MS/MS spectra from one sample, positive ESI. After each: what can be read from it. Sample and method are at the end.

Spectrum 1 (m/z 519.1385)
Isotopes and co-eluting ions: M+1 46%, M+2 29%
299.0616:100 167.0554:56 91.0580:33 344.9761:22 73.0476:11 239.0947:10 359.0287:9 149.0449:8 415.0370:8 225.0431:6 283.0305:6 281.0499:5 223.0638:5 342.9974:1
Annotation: Likely siloxane background ion. RT = 2.1 min

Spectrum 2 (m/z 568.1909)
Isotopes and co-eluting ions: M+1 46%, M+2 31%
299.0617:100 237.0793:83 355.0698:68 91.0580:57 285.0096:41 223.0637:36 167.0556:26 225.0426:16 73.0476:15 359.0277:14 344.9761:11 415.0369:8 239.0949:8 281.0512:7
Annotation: Likely siloxane background ion. RT = 2.1 min

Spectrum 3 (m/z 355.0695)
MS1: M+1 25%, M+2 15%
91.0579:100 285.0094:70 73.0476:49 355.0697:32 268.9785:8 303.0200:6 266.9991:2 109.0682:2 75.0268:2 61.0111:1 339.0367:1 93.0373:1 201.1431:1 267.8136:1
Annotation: Likely siloxane background ion. RT = 2.2 min

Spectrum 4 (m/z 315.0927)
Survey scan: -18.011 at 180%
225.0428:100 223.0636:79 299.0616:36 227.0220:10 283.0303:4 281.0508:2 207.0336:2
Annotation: Likely siloxane background ion. RT = 2.2 min

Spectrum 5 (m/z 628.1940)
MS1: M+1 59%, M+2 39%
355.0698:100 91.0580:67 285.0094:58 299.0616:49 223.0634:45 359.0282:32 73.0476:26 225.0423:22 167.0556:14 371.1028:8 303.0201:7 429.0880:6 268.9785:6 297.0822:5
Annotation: Likely siloxane background ion. RT = 2.2 min

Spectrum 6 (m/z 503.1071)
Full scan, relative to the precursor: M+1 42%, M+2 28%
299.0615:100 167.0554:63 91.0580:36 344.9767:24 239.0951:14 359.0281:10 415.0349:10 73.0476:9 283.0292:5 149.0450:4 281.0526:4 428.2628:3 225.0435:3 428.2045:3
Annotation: Likely siloxane background ion. RT = 2.2 min

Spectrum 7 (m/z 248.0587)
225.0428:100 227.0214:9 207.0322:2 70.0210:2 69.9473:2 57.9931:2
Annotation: Likely siloxane background ion. RT = 2.2 min

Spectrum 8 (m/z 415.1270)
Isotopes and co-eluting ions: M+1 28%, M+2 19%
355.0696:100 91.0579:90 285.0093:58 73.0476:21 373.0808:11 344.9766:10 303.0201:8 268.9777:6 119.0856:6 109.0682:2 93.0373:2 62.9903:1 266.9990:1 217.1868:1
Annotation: Likely siloxane background ion. RT = 2.2 min

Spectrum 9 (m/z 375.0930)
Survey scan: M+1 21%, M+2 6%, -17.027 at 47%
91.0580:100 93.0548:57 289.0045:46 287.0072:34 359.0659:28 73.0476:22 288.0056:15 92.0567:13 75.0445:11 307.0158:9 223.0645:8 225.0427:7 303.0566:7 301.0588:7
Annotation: No formula scored well. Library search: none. RT = 2.2 min

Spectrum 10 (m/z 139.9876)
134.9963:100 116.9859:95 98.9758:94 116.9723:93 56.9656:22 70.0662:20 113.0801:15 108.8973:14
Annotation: Likely inorganic or metal-containing ion. RT = 2.2 min

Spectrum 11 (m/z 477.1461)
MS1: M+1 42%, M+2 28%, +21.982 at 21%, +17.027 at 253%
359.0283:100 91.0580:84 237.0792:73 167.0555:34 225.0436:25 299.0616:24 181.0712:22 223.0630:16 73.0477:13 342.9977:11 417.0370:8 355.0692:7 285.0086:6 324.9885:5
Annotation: Likely siloxane background ion. RT = 2.2 min

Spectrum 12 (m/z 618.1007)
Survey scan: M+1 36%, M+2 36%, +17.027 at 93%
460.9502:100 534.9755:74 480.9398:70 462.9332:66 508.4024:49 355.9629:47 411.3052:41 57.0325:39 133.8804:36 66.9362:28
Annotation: Likely inorganic or metal-containing ion. RT = 2.3 min

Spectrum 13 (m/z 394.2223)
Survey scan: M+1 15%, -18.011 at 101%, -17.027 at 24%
209.1171:100[C12H17O3+] 135.0807:32[C9H11O+] 159.8283:8 104.9167:8 71.9788:7
Annotation: [M+NH4]+ of C21H28O6; best candidate, uncertain: Bisphenol A bis(2,3-dihydroxypropyl) ether, CC(C)(c1ccc(OCC(O)CO)cc1)c1ccc(OCC(O)CO)cc1. Likely class: Benzene and substituted derivatives. RT = 2.3 min.
Possible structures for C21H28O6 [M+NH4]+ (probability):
- Bisphenol A bis(2,3-dihydroxypropyl) ether, CC(C)(c1ccc(OCC(O)CO)cc1)c1ccc(OCC(O)CO)cc1: 0.55
- something else: 0.45

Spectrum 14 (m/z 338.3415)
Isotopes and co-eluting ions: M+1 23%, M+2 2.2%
299.0615:100 338.3400:25[C22H44NO+ (precursor)] 83.0863:23[C6H11+] 97.1018:20[C7H13+] 69.0706:17[C5H9+] 71.0863:14[C5H11+] 57.0707:13[C4H9+] 95.0859:12[C7H11+] 321.3151:12[C22H41O+ (NH3 lost)] 81.0705:12[C6H9+] 111.1173:11[C8H15+] 85.1019:11[C6H13+] 149.1325:11[C11H17+] 109.1017:10[C8H13+]
Annotation: Composition C22H44NO+; not identified further. Likely class: Fatty Acyls. RT = 2.3 min

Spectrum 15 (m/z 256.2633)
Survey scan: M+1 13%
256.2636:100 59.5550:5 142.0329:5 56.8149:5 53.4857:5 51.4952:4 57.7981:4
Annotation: Composition C16H34NO+; not identified further. This scan alone may not settle the call. RT = 2.3 min

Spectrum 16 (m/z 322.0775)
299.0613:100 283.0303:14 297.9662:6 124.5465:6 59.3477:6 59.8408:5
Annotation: Likely siloxane background ion. This scan alone may not settle the call. RT = 2.3 min

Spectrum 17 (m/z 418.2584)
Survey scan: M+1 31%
191.1065:100[C12H15O2+] 135.0806:65[C9H11O+] 209.1177:54[C12H17O3+] 358.0680:47 91.0581:40 92.0575:22 106.8835:21 347.9757:21 81.9108:18 51.9164:18 57.0012:16 57.0042:15
Annotation: Likely formula C24H32O5 ([M+NH4]+, ion C24H36NO5+). Likely class: Benzene and substituted derivatives. This scan alone may not settle the call. RT = 2.3 min.
Possible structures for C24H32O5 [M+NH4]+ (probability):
- CCCOCC(O)COc1ccc(C(C)(C)c2ccc(OCC3CO3)cc2)cc1: 0.24
- CC(C)OCC(O)COc1ccc(C(C)(C)c2ccc(OCC3CO3)cc2)cc1 (in silico): 0.14
- something else: 0.62

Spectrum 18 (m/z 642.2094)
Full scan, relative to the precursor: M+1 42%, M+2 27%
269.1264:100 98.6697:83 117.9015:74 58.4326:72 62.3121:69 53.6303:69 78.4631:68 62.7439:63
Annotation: Likely siloxane background ion. This scan alone may not settle the call. RT = 2.3 min

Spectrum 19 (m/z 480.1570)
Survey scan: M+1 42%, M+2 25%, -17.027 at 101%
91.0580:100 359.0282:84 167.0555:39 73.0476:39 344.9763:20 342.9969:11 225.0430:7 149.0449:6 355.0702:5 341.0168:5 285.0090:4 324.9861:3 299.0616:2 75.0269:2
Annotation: Likely siloxane background ion. RT = 2.3 min

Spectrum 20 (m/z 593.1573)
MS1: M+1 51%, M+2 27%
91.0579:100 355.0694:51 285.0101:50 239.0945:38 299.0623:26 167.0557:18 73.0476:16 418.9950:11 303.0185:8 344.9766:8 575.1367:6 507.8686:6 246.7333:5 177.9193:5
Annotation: Likely siloxane background ion. RT = 2.3 min

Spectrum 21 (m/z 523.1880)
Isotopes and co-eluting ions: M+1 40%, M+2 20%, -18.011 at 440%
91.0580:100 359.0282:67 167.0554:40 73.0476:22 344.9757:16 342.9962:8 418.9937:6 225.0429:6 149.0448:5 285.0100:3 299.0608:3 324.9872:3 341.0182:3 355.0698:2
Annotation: Likely siloxane background ion. RT = 2.3 min

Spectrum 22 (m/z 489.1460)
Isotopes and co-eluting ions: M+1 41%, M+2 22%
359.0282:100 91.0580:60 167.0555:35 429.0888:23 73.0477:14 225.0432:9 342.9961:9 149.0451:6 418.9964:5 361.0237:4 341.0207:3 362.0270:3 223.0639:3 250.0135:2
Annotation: Likely siloxane background ion. RT = 2.3 min

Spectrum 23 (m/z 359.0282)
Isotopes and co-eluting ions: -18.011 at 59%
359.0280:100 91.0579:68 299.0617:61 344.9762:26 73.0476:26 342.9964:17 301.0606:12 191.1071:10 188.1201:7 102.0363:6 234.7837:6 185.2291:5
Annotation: Likely siloxane background ion. RT = 2.3 min

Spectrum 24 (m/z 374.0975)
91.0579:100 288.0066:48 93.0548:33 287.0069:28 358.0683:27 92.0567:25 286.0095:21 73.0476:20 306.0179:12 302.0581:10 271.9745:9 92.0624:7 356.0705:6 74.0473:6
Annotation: Candidate ion formulas, none certain: C15H18F2N3O4S+ (59% of fragment height). Top candidate: [M+H]+ of C15H17F2N3O4S. Under C15H18F2N3O4S+: peaks explained: 358.0683 C14H14F2N3O4S+, 302.0581 C15H10F2N3S+, 286.0095 C10H6F2N3O3S+, 93.0548 C3H9O3+, 91.0579 C4H11S+. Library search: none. RT = 2.3 min

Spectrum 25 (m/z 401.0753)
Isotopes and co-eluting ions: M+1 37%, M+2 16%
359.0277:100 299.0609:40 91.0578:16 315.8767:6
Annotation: Likely siloxane background ion. RT = 2.3 min

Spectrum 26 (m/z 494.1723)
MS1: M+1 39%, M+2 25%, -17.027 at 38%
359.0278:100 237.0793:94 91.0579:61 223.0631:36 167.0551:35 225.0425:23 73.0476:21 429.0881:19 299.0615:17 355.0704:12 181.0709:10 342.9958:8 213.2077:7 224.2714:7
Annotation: Likely siloxane background ion. RT = 2.3 min

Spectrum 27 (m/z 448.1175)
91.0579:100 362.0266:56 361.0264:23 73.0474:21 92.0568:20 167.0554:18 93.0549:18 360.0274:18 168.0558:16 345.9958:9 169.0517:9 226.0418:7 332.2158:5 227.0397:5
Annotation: Likely metal adduct ion. RT = 2.4 min

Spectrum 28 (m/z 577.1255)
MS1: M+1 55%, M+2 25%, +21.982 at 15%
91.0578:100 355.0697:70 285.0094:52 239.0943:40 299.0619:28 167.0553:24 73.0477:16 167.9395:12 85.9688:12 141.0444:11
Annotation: Likely siloxane background ion. RT = 2.4 min

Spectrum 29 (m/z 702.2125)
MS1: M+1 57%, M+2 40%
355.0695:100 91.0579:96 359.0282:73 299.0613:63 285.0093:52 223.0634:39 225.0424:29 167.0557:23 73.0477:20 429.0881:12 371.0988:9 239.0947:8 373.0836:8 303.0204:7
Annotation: Likely siloxane background ion. RT = 2.4 min

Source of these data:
Organism or sample type: Homo sapiens
Acquired on: Thermo Scientific Q Exactive Orbitrap
Material: cerebrospinal fluid
Time: 1 month after transplantation
Treatment: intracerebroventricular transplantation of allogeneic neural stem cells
Method: lipidomics positive mode
Clinical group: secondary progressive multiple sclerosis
This injection: time group: FU1
Dataset: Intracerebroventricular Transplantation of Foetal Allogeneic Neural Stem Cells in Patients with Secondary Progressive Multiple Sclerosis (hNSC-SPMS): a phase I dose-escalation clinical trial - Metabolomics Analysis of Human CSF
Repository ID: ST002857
